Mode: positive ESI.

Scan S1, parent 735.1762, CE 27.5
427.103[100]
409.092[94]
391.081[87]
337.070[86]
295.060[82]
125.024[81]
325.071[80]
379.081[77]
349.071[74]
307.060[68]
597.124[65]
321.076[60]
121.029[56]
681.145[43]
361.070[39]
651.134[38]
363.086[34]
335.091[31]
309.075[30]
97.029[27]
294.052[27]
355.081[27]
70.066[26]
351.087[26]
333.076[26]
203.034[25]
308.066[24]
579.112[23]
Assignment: Mass differences fit 3 H2O to 681.145. Small ions: 125.024 C6H5O3+, 97.029 C5H5O2+. No confident formula. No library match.

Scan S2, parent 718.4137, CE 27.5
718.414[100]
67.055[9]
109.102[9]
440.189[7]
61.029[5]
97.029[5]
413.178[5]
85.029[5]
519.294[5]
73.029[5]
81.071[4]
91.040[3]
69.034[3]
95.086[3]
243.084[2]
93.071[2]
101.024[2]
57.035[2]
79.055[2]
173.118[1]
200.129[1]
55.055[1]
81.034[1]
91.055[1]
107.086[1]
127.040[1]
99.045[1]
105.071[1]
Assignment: Small ions: 173.118 C9H17O3+, 127.040 C6H7O3+, 109.102 C8H13+, 107.086 C8H11+, 105.071 C8H9+, 101.024 C4H5O3+, 97.029 C5H5O2+, 95.086 C7H11+, 93.071 C7H9+, 91.040 C3H7O3+, 85.029 C4H5O2+, 81.071 C6H9+. No confident formula. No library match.

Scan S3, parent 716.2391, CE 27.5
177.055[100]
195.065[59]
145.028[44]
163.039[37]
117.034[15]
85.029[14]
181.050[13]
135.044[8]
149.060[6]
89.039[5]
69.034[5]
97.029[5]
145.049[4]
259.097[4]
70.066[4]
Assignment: Ion C31H42NO18+, likely [M+NH4]+ of C31H38O18; structure open. Confidence 0.82.
Annotated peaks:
  69.034: C4H5O+
  85.029: C4H5O2+
  89.039: C7H5+
  97.029: C5H5O2+
  117.034: C8H5O+
  135.044: C8H7O2+
  145.028: C9H5O2+
  145.049: C6H9O4+
  149.060: C9H9O2+
  163.039: C9H7O3+
  177.055: C10H9O3+
  181.050: C9H9O4+
  195.065: C10H11O4+
  259.097: C15H15O4+

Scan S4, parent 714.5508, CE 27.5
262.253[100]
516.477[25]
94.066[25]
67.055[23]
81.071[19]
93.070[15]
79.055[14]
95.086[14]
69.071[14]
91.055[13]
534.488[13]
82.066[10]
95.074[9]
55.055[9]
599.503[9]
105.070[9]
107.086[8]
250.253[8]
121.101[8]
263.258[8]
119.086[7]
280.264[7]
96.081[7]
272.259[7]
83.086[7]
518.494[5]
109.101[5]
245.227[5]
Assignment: Tentatively the lipid HexCer 34:2;O3 (C40H75NO9, [M+H]+). Confidence 0.60.
Annotated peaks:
  55.055: C4H7+
  67.055: C5H7+
  69.071: C5H9+
  79.055: C6H7+
  81.071: C6H9+
  82.066: C5H8N+
  83.086: C6H11+
  91.055: C7H7+
  93.070: C7H9+
  94.066: C6H8N+
  95.086: C7H11+
  96.081: C6H10N+
  105.070: C8H9+
  107.086: C8H11+
  109.101: C8H13+
  119.086: C9H11+
  121.101: C9H13+
  245.227: C18H29+
  250.253: C17H32N+
  262.253: C18H32N+
  272.259: C16H34NO2+
  280.264: C18H34NO+
  516.477: C34H62NO2+
  518.494: C34H64NO2+
  534.488: C34H64NO3+

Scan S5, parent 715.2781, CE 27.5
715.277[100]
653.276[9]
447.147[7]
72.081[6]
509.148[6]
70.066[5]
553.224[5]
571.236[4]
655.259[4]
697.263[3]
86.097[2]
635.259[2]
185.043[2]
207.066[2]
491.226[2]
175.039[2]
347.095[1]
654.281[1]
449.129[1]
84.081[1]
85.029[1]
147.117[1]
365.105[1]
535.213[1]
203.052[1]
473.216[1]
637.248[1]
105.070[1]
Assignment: Mass differences fit C2H4O2 to 655.259. Small ions: 147.117 C11H15+, 105.070 C8H9+, 86.097 C5H12N+, 85.029 C4H5O2+, 84.081 C5H10N+. No confident formula. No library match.

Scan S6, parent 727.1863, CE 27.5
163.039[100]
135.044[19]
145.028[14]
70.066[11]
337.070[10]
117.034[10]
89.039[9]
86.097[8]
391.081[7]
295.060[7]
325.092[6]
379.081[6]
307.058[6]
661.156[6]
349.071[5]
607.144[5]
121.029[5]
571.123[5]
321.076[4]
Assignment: Small ions: 89.039 C7H5+, 86.097 C5H12N+. No confident formula. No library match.

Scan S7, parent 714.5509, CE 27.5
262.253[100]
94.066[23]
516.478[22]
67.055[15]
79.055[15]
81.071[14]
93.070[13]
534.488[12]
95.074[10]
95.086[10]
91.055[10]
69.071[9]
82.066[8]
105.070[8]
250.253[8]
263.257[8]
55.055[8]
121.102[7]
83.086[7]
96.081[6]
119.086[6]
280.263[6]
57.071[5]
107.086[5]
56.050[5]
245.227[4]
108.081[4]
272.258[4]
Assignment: Tentatively the lipid HexCer 34:2;O3 (C40H75NO9, [M+H]+). Confidence 0.60.
Annotated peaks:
  55.055: C4H7+
  56.050: C3H6N+
  57.071: C4H9+
  67.055: C5H7+
  69.071: C5H9+
  79.055: C6H7+
  81.071: C6H9+
  82.066: C5H8N+
  83.086: C6H11+
  91.055: C7H7+
  93.070: C7H9+
  94.066: C6H8N+
  95.086: C7H11+
  96.081: C6H10N+
  105.070: C8H9+
  107.086: C8H11+
  108.081: C7H10N+
  119.086: C9H11+
  121.102: C9H13+
  245.227: C18H29+
  250.253: C17H32N+
  262.253: C18H32N+
  280.263: C18H34NO+
  516.478: C34H62NO2+
  534.488: C34H64NO3+

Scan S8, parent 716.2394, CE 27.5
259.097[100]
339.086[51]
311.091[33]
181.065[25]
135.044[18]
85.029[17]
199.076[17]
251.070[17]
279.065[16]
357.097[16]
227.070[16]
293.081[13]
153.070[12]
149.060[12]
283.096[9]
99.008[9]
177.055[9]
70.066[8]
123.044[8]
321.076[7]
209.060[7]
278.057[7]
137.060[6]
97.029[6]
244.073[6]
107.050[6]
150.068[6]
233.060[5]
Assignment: Ion formula probably C31H42NO18+. Confidence 0.59.
Annotated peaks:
  85.029: C4H5O2+
  97.029: C5H5O2+
  99.008: C4H3O3+
  107.050: C7H7O+
  123.044: C7H7O2+
  135.044: C8H7O2+
  137.060: C8H9O2+
  149.060: C9H9O2+
  153.070: C12H9+
  177.055: C10H9O3+
  181.065: C13H9O+
  199.076: C13H11O2+
  209.060: C14H9O2+
  227.070: C14H11O3+
  233.060: C16H9O2+
  251.070: C16H11O3+
  259.097: C15H15O4+
  279.065: C17H11O4+
  283.096: C17H15O4+
  293.081: C18H13O4+
  311.091: C18H15O5+
  321.076: C19H13O5+
  339.086: C19H15O6+
  357.097: C19H17O7+
